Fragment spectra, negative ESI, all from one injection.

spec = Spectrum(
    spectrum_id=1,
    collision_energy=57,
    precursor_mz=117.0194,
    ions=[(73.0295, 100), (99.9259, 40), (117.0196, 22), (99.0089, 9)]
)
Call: [M-H]- of C4H6O4, probably Succinic acid, O=C(O)CCC(=O)O. RT = 5.6 min.
Peaks: 73.0295 C3H5O2- (CO2 lost); 99.0089 C4H3O3- (H2O lost); 117.0196 C4H5O4- precursor
Possible structures for C4H6O4 [M-H]- (probability): Succinic acid, O=C(O)CCC(=O)O (0.75); something else (0.25)

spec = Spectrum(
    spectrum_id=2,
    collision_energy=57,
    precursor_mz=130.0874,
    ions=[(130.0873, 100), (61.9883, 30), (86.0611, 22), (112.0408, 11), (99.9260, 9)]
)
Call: Ion formula C6H12NO2-; adduct and structure open. RT = 5.6 min

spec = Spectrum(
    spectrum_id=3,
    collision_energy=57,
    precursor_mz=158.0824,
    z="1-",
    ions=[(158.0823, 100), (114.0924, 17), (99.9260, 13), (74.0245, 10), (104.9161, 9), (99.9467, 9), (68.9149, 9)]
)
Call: Tentatively 2-methylbutyrylglycine, CCC(C)C(=O)NCC(=O)O (C7H13NO3, [M-H]-). RT = 5.6 min

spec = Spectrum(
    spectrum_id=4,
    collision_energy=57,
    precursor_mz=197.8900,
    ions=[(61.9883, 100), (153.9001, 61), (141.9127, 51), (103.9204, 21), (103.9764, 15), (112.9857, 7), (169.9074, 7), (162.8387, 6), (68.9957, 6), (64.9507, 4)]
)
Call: Likely inorganic or metal-containing ion. RT = 5.6 min

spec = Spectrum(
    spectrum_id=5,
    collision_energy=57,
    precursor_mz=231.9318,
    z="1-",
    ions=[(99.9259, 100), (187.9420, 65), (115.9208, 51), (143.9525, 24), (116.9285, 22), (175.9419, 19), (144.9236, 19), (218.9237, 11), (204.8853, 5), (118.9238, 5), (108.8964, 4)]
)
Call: Likely inorganic or metal-containing ion. RT = 5.6 min

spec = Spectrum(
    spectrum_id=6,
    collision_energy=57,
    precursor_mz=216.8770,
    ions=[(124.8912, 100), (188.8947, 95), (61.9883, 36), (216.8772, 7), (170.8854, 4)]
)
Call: Likely inorganic or metal-containing ion. RT = 5.6 min

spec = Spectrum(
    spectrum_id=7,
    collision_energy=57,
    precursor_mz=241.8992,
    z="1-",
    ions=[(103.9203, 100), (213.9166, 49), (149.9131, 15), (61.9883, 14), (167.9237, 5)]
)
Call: Likely inorganic or metal-containing ion. RT = 5.6 min

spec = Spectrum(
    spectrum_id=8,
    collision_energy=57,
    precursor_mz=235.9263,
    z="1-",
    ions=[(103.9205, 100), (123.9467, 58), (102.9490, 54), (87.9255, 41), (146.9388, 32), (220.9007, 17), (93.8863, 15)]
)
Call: Likely inorganic or metal-containing ion. RT = 5.6 min

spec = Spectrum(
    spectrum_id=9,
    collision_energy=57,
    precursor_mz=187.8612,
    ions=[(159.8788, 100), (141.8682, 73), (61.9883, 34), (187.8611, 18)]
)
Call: Likely inorganic or metal-containing ion. RT = 5.6 min

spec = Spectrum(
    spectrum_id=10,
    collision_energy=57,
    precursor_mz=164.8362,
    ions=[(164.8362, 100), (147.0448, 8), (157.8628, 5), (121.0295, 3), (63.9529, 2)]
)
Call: Likely inorganic or metal-containing ion. A better scan would help confirm this. RT = 5.6 min

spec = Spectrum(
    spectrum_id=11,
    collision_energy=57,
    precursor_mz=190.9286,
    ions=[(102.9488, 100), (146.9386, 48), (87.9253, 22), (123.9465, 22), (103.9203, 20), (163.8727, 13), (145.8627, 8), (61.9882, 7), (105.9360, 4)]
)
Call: Likely inorganic or metal-containing ion. RT = 5.6 min

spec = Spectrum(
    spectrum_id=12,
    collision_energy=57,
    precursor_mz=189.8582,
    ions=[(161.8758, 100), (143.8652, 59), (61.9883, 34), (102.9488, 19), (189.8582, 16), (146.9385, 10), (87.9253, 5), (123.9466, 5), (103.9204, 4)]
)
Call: Likely inorganic or metal-containing ion. RT = 5.6 min

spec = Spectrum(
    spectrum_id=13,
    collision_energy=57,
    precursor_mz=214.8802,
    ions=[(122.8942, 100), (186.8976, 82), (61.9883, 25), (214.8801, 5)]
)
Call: Likely inorganic or metal-containing ion. RT = 5.6 min

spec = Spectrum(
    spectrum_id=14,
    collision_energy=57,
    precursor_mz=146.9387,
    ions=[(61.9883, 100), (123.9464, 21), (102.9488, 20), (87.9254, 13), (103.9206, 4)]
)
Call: Likely inorganic or metal-containing ion. The spectrum may be mixed. RT = 5.6 min

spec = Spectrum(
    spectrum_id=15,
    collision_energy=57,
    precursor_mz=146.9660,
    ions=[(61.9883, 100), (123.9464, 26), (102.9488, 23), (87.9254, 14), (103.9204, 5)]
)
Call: Likely inorganic or metal-containing ion. The spectrum may be mixed. RT = 5.6 min

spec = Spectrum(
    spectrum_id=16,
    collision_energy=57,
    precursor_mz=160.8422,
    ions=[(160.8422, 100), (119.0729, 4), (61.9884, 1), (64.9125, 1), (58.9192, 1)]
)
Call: Likely inorganic or metal-containing ion. A better scan would help confirm this. RT = 5.6 min

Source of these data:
Species named by the depositors: Eggerthella lenta
Mass spectrometer: Thermo Q Exactive HF hybrid Orbitrap
Sample: arg group: HR; time: 56; strain: 2243; chromatography: HILIC; ACQUITY UPLC BEH Amide (150 x 2.1mm,1.7um); sample: HR_2243_TP4i_1
Project: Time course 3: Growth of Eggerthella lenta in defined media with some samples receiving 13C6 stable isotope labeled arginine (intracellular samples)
